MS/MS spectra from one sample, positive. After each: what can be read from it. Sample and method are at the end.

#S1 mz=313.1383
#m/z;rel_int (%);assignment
70.0659;39.70;C4H8N+
72.0816;57.03;C4H10N+
84.0452;10.69;C4H6NO+
86.0972;30.08;C5H12N+
96.0451;39.01;C5H6NO+
97.0291;9.53;C5H5O2+
110.0717;13.68;
112.0400;27.81;C5H6NO2+
116.0712;100.00;C5H10NO2+ (C9H11NO4 lost)
126.0555;17.19;C6H8NO2+ (C8H13NO4 lost)
130.0506;8.67;C5H8NO3+ (C9H13NO3 lost)
151.0395;12.02;C8H7O3+ (C6H14N2O3 lost)
152.0704;8.67;C8H10NO2+ (C6H11NO4 lost)
170.0816;8.83;C8H12NO3+ (C6H9NO3 lost)
170.1376;10.86;
171.1497;71.09;
182.0814;17.91;C9H12NO3+ (C5H9NO3 lost)
199.1446;15.69;C10H19N2O2+ (C4H2O4 lost)
267.1375;8.73;
295.1319;17.60;
295.1666;9.27;
313.1405;90.62;precursor
Annotation?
Likely formula C14H20N2O6 ([M+H]+, ion C14H21N2O6+). RT 6.3 min.

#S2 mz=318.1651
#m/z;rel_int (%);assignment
86.0972;44.14;C5H12N+
88.0401;19.48;C3H6NO2+
124.0399;7.11;C6H6NO2+ (C7H18N2O4 lost)
125.0477;81.30;C6H7NO2+•
127.0395;14.44;C6H7O3+ (C7H17N3O3 lost)
132.1024;13.55;C6H14NO2+ (C7H10N2O4 lost)
138.0554;12.70;C7H8NO2+ (C6H16N2O4 lost)
144.1023;12.09;C7H14NO2+ (C6H10N2O4 lost)
159.0769;9.62;C6H11N2O3+ (C7H13NO3 lost)
166.0504;8.00;C8H8NO3+ (C5H16N2O3 lost)
176.1077;6.93;C11H14NO+ (C2H10N2O5 lost)
184.0610;20.09;C8H10NO4+ (C5H14N2O2 lost)
185.0688;14.75;C8H11NO4+•
194.1181;71.78;C11H16NO2+ (C2H8N2O4 lost)
203.0796;7.41;
212.1288;21.70;C11H18NO3+ (C2H6N2O3 lost)
222.1132;9.51;C12H16NO3+ (CH8N2O3 lost)
240.1237;55.86;C12H18NO4+ (CH6N2O2 lost)
254.1391;10.97;
258.1344;9.07;C12H20NO5+ (CH4N2O lost)
272.1500;100.00;
300.1458;42.82;
What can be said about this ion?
Tentative composition C13H24N3O6+. This spectrum alone may not be enough to confirm it. RT 6.3 min.

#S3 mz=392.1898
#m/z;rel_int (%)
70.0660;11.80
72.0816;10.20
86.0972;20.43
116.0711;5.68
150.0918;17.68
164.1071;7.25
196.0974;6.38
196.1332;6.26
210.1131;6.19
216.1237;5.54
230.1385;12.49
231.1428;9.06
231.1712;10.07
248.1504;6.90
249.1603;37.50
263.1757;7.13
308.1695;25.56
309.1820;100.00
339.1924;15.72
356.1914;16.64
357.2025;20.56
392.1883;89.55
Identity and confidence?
Neutral losses: C6H10O5 to 230.1385. Small ions: 150.0918 C9H12NO+, 116.0711 C5H10NO2+, 86.0972 C5H12N+, 72.0816 C4H10N+, 70.0660 C4H8N+. RT 6.3 min.

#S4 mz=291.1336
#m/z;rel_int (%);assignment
70.0659;10.51;C4H8N+
72.0815;5.43;C4H10N+
86.0608;15.28;C4H8NO+
86.0972;11.74;C5H12N+
110.0719;5.46;
124.0399;19.57;C6H6NO2+ (C9H13NO2 lost)
130.0658;5.90;C9H8N+ (C6H11NO4 lost)
132.0660;63.23;C5H10NO3+ (C10H9NO lost)
168.0663;6.96;C8H10NO3+ (C7H9NO lost)
186.0919;5.82;C12H12NO+ (C3H7NO3 lost)
188.0708;6.10;C11H10NO2+ (C4H9NO2 lost)
199.1445;6.51;
200.0707;10.16;C12H10NO2+ (C3H9NO2 lost)
218.0816;7.09;C12H12NO3+ (C3H7NO lost)
227.1175;7.17;
232.0968;6.55;
245.1272;6.81;
245.1500;24.12;
256.0605;5.90;
273.0944;31.45;
273.1241;27.54;C15H17N2O3+ (H2O lost)
291.1350;100.00;precursor
Identity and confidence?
Likely formula C15H18N2O4 ([M+H]+, ion C15H19N2O4+). RT 6.3 min.
Structure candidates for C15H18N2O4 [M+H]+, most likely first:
  O=C(O)CCCNC(Cc1c[nH]c2ccccc12)C(=O)O (8%)
  O=C(O)C1CC(O)CN1C(=O)C1Cc2ccccc2CN1 (5%)
  CC(CC(=O)O)NC(Cc1c[nH]c2ccccc12)C(=O)O (4%)
  other (83%)

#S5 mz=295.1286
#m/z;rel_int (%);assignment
70.0660;22.14;C4H8N+
81.0342;9.59;C5H5O+
84.0817;9.14;C5H10N+
86.0971;11.51;C5H12N+
97.0289;8.71;C5H5O2+ (C9H14N2O3 lost)
110.0716;12.52;
120.0813;32.47;C8H10N+ (C6H9NO5 lost)
121.0847;17.07;
148.0764;12.21;C9H10NO+ (C5H9NO4 lost)
150.0917;9.70;C9H12NO+ (C5H7NO4 lost)
152.0577;8.65;
163.0393;14.73;C9H7O3+ (C5H12N2O2 lost)
166.0866;11.53;C9H12NO2+ (C5H7NO3 lost)
192.1021;20.15;C11H14NO2+ (C3H5NO3 lost)
192.1215;15.89;
200.1043;9.96;
249.1246;17.61;C13H17N2O3+ (CH2O2 lost)
250.0933;49.71;
251.1030;12.61;C12H15N2O4+ (C2H4O lost)
273.1038;11.52;
277.1204;18.35;C14H17N2O4+ (H2O lost)
295.1303;100.00;precursor
Which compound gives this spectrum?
Likely formula C14H18N2O5 ([M+H]+, ion C14H19N2O5+). Class: Carboxylic acids and derivatives. RT 6.3 min.
Structure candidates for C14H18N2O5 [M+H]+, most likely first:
  Glutamylphenylalanine, NC(CCC(=O)NC(Cc1ccccc1)C(=O)O)C(=O)O (24%)
  CC(=O)NC(CO)C(=O)NC(Cc1ccccc1)C(=O)O (6%)
  other (70%)

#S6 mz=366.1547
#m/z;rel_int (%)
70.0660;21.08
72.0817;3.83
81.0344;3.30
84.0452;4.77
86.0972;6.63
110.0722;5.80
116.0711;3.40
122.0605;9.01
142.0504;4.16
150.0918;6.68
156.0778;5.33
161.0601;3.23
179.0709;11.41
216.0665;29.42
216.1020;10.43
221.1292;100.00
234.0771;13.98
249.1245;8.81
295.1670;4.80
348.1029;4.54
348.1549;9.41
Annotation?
Small ions: 156.0778 C6H10N3O2+, 150.0918 C9H12NO+, 122.0605 C7H8NO+, 86.0972 C5H12N+, 70.0660 C4H8N+. RT 6.3 min.

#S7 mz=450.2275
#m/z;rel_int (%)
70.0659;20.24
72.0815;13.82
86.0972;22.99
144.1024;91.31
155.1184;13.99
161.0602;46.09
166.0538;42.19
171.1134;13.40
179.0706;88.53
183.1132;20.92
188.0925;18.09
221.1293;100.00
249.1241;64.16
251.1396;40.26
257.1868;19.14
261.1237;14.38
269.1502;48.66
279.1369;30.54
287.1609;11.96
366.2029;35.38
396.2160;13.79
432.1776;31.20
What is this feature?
Small ions: 171.1134 C8H15N2O2+, 155.1184 C8H15N2O+, 144.1024 C7H14NO2+, 86.0972 C5H12N+, 72.0815 C4H10N+, 70.0659 C4H8N+. RT 6.3 min.

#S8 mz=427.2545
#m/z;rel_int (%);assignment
70.0660;100.00;C4H8N+
72.0817;47.49;C4H10N+
81.0341;13.89;C5H5O+
84.0450;13.65;C4H6NO+
84.0817;20.20;C5H10N+
86.0972;34.52;C5H12N+
97.0288;12.74;C5H5O2+
110.0719;61.87;C5H8N3+
111.0752;12.31;
116.0714;29.52;C5H10NO2+
129.1027;16.50;C6H13N2O+
130.0869;41.04;C6H12NO2+
147.1132;36.23;C6H15N2O2+
154.0868;30.05;C8H12NO2+
155.0817;11.67;C7H11N2O2+
156.0773;32.32;C6H10N3O2+
173.0931;12.45;C7H13N2O3+
213.1233;14.17;C10H17N2O3+
253.1553;98.10;C13H21N2O3+ (C7H14N2O3 lost)
270.1455;37.18;C12H20N3O4+ (C8H15NO2 lost)
282.1093;12.28;C12H16N3O5+ (C8H19NO lost)
409.2471;17.64;C20H33N4O5+ (H2O lost)
What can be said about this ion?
Tentative composition C20H35N4O6+. RT 6.3 min.

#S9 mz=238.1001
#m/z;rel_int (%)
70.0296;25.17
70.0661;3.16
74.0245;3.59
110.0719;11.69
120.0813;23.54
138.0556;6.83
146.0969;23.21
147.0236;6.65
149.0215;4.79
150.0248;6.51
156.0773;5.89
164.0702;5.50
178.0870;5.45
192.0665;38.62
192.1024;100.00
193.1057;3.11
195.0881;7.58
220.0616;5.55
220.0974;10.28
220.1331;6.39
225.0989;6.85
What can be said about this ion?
Small ions: 146.0969 C10H12N+, 120.0813 C8H10N+, 110.0719 C5H8N3+, 70.0296 C3H4NO+. RT 6.3 min.

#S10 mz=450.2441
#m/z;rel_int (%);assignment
70.0660;19.24;C4H8N+
72.0817;14.03;C4H10N+
86.0972;23.96;C5H12N+
110.0720;11.27;C5H8N3+
144.1024;100.00;C7H14NO2+
155.1184;13.82;C8H15N2O+
161.0603;27.86;C10H9O2+
166.0536;48.56;C11H6N2+•
179.0706;69.92;C10H11O3+
183.1135;18.23;C9H15N2O2+
188.0924;15.49;C8H14NO4+
221.1291;76.95;C12H17N2O2+
233.1295;9.72;C13H17N2O2+
249.1241;50.29;
251.1396;35.11;
257.1862;20.09;C13H25N2O3+ (C6H11NO6 lost)
261.1235;11.77;
269.1504;34.35;C13H21N2O4+ (C6H15NO5 lost)
279.1368;25.27;
287.1617;11.45;C13H23N2O5+ (C6H13NO4 lost)
366.2030;30.44;C18H28N3O5+ (CH8O4 lost)
432.1778;26.03;
What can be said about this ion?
Tentative composition C19H36N3O9+. This ion alone may not settle the call. RT 6.3 min.

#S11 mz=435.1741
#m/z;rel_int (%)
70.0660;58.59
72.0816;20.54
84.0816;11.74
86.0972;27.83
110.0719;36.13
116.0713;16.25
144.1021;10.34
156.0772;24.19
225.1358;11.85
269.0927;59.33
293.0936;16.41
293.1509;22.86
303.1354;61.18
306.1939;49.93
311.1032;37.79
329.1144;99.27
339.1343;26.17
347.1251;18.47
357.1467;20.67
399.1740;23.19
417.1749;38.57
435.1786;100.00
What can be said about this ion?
Small ions: 156.0772 C6H10N3O2+, 116.0713 C5H10NO2+, 110.0719 C5H8N3+, 86.0972 C5H12N+, 84.0816 C5H10N+, 72.0816 C4H10N+, 70.0660 C4H8N+. RT 6.3 min.

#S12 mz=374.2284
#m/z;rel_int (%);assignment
72.0816;3.25;
86.0972;100.00;C5H12N+
144.1024;4.10;C7H14NO2+
148.0608;6.72;C5H10NO4+
199.1810;53.56;C11H23N2O+ (C6H9NO5 lost)
227.1764;5.43;C12H23N2O2+ (C5H9NO4 lost)
261.1450;11.91;C11H21N2O5+ (C6H11NO lost)
309.1817;7.76;C16H25N2O4+ (CH7NO2 lost)
Annotation?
Tentatively Ile-Ile-Glu, CCC(C)C(N)C(=O)NC(C(=O)NC(CCC(=O)O)C(=O)O)C(C)CC or a related isomer (C17H31N3O6, [M+H]+). RT 6.3 min.
Structure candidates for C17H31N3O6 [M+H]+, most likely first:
  Ile-Ile-Glu, CCC(C)C(N)C(=O)NC(C(=O)NC(CCC(=O)O)C(=O)O)C(C)CC (16%)
  Leu-Leu-Glu, CC(C)CC(N)C(=O)NC(CC(C)C)C(=O)NC(CCC(=O)O)C(=O)O (10%)
  Ile-Leu-Glu, CCC(C)C(N)C(=O)NC(CC(C)C)C(=O)NC(CCC(=O)O)C(=O)O (7%)
  Leu-Ile-Glu, CCC(C)C(NC(=O)C(N)CC(C)C)C(=O)NC(CCC(=O)O)C(=O)O (5%)
  other (62%)

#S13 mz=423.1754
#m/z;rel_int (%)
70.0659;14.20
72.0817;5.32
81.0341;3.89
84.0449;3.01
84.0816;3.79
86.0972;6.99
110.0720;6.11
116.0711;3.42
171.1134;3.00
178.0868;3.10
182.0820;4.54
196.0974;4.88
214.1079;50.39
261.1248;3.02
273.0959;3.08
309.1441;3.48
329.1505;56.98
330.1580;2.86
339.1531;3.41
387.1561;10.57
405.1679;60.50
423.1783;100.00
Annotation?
Neutral losses: H2O to 405.1679, 2 H2O to 387.1561. Candidate ion formulas, none certain: C20H27N2O8+, score 0.89. The first would be C20H26N2O8 as [M+H]+. Under C20H27N2O8+: assigned ions: 405.1679 C20H25N2O7+, 387.1561 C20H23N2O6+, 329.1505 C18H21N2O4+, 261.1248 C14H17N2O3+, 214.1079 C10H16NO4+, 196.0974 C10H14NO3+, 182.0820 C9H12NO3+, 178.0868 C10H12NO2+, 171.1134 C8H15N2O2+, 116.0711 C5H10NO2+, 86.0972 C5H12N+, 84.0816 C5H10N+, 84.0449 C4H6NO+, 81.0341 C5H5O+, 72.0817 C4H10N+, 70.0659 C4H8N+. RT 6.3 min.

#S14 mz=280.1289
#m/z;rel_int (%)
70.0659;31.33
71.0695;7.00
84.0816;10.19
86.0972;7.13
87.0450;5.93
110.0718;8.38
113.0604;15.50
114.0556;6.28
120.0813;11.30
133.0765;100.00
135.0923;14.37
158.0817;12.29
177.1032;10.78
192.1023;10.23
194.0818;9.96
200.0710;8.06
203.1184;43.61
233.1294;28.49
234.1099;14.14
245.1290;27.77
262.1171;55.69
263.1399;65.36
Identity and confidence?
Small ions: 158.0817 C7H12NO3+, 135.0923 C8H11N2+, 133.0765 C8H9N2+, 120.0813 C8H10N+, 114.0556 C5H8NO2+, 113.0604 C6H9O2+, 110.0718 C5H8N3+, 87.0450 C4H7O2+, 86.0972 C5H12N+, 84.0816 C5H10N+, 70.0659 C4H8N+. RT 6.3 min.

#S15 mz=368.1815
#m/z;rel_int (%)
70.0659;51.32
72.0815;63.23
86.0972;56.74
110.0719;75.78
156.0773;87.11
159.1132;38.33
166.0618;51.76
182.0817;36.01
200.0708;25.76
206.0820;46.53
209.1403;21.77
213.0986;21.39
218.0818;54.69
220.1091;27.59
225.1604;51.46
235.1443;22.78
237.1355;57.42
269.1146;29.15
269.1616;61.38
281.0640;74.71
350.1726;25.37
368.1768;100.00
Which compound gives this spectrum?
Neutral losses: H2O to 350.1726. Small ions: 159.1132 C7H15N2O2+, 156.0773 C6H10N3O2+, 110.0719 C5H8N3+, 86.0972 C5H12N+, 72.0815 C4H10N+, 70.0659 C4H8N+. RT 6.3 min.

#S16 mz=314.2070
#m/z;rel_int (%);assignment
57.0343;4.32;C3H5O+
70.0659;9.89;C4H8N+
72.0816;32.01;C4H10N+
73.0292;4.93;C3H5O2+
85.0291;5.27;C4H5O2+
86.0971;3.88;
97.0291;3.06;
116.0711;57.28;C5H10NO2+ (C10H18N2O2 lost)
121.0652;3.65;
122.0606;4.50;C7H8NO+ (C8H20N2O3 lost)
135.0920;5.01;C8H11N2+ (C7H17NO4 lost)
153.1027;13.31;C8H13N2O+ (C7H15NO3 lost)
165.1028;15.76;C9H13N2O+ (C6H15NO3 lost)
171.1497;46.66;C9H19N2O+ (C6H9NO3 lost)
182.0820;3.25;
183.1133;100.00;C9H15N2O2+ (C6H13NO2 lost)
199.1445;9.39;C10H19N2O2+ (C5H9NO2 lost)
215.1396;4.25;C10H19N2O3+ (C5H9NO lost)
What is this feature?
Tentatively Val-Val-Pro, CC(C)C(N)C(=O)NC(C(=O)N1CCCC1C(=O)O)C(C)C or a related isomer (C15H27N3O4, [M+H]+). RT 6.3 min.
Structure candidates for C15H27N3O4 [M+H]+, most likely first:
  Val-Val-Pro, CC(C)C(N)C(=O)NC(C(=O)N1CCCC1C(=O)O)C(C)C (16%)
  other (84%)

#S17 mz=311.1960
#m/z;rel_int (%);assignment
57.0707;2.34;C4H9+
70.0660;5.78;C4H8N+
86.0972;7.16;C5H12N+
110.0716;2.90;
120.0814;5.65;C8H10N+ (C8H17NO4 lost)
150.0919;2.36;C9H12NO+ (C7H15NO3 lost)
169.1341;2.85;C9H17N2O+ (C7H10O3 lost)
177.1029;9.22;C10H13N2O+ (C6H14O3 lost)
179.1548;4.97;C11H19N2+ (C5H8O4 lost)
195.1132;7.70;C10H15N2O2+ (C6H12O2 lost)
223.0586;26.37;
224.0642;2.41;
237.1242;10.27;C12H17N2O3+ (C4H10O lost)
245.1292;10.22;C14H17N2O2+ (C2H10O2 lost)
251.1759;4.90;C14H23N2O2+ (C2H4O2 lost)
255.1348;4.83;C12H19N2O4+ (C4H8 lost)
263.1393;4.51;C14H19N2O3+ (C2H8O lost)
265.1227;2.19;
293.1177;2.23;
293.1527;2.44;
294.1351;2.38;
311.1976;100.00;precursor
Annotation?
Tentative composition C16H27N2O4+. This spectrum alone may not be enough to confirm it. RT 6.3 min.

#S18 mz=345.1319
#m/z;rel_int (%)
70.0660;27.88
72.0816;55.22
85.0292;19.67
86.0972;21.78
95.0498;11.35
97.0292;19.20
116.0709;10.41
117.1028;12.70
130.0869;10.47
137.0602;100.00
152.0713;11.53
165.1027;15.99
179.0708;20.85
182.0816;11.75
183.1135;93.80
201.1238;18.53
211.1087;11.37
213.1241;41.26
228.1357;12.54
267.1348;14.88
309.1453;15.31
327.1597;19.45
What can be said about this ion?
Small ions: 165.1027 C9H13N2O+, 152.0713 C8H10NO2+, 130.0869 C6H12NO2+, 117.1028 C5H13N2O+, 116.0709 C5H10NO2+, 97.0292 C5H5O2+, 95.0498 C6H7O+, 86.0972 C5H12N+, 85.0292 C4H5O2+, 72.0816 C4H10N+, 70.0660 C4H8N+. RT 6.3 min.

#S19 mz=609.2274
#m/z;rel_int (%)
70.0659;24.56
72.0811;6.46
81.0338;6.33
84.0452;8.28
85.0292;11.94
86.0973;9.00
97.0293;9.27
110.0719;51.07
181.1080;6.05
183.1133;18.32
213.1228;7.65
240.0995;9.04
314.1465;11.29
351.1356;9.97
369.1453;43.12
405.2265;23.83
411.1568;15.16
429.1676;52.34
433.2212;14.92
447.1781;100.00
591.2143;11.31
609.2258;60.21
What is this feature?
Neutral losses: C6H10O5 to 447.1781, C6H12O6 to 429.1676. Small ions: 110.0719 C5H8N3+, 97.0293 C5H5O2+, 86.0973 C5H12N+, 85.0292 C4H5O2+, 84.0452 C4H6NO+, 81.0338 C5H5O+, 72.0811 C4H10N+, 70.0659 C4H8N+. Candidate ion formulas, none certain: C33H33N6O4S+, score 0.09. RT 6.3 min.

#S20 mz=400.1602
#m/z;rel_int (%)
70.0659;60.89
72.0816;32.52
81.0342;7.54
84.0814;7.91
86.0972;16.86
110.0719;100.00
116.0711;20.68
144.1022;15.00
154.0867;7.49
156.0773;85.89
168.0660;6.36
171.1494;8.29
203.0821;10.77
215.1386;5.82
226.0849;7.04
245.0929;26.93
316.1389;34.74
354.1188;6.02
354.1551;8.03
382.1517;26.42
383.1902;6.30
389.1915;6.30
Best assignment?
Neutral losses: H2O to 382.1517. Small ions: 168.0660 C8H10NO3+, 156.0773 C6H10N3O2+, 154.0867 C8H12NO2+, 144.1022 C7H14NO2+, 116.0711 C5H10NO2+, 110.0719 C5H8N3+, 86.0972 C5H12N+, 84.0814 C5H10N+, 81.0342 C5H5O+, 72.0816 C4H10N+, 70.0659 C4H8N+. RT 6.3 min.

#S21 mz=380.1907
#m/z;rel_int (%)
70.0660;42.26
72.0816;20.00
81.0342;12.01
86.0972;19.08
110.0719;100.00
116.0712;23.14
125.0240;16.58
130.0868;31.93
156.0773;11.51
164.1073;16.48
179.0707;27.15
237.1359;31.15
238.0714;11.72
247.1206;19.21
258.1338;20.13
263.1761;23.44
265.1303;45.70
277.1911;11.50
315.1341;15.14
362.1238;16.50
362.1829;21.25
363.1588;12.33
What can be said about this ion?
Neutral losses: H2O to 362.1829. Small ions: 156.0773 C6H10N3O2+, 130.0868 C6H12NO2+, 125.0240 C6H5O3+, 116.0712 C5H10NO2+, 110.0719 C5H8N3+, 86.0972 C5H12N+, 81.0342 C5H5O+, 72.0816 C4H10N+, 70.0660 C4H8N+. RT 6.3 min.

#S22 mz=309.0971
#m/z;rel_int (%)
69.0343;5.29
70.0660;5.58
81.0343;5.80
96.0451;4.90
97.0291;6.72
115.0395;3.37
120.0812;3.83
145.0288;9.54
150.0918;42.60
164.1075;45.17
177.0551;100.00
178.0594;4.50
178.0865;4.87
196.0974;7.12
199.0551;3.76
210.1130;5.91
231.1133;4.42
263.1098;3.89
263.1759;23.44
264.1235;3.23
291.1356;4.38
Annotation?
Tentative composition C15H17O7+. This spectrum alone may not be enough to confirm it. RT 6.3 min.

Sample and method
Source given for the study: cereal vinegar sediment (food)
Mass spectrometer: Q Exactive HF-X
Method: positive mode, HSS T3, Q Exactive HF-X
Extract: 80% methanol
Material: cereal vinegar sediment
Title: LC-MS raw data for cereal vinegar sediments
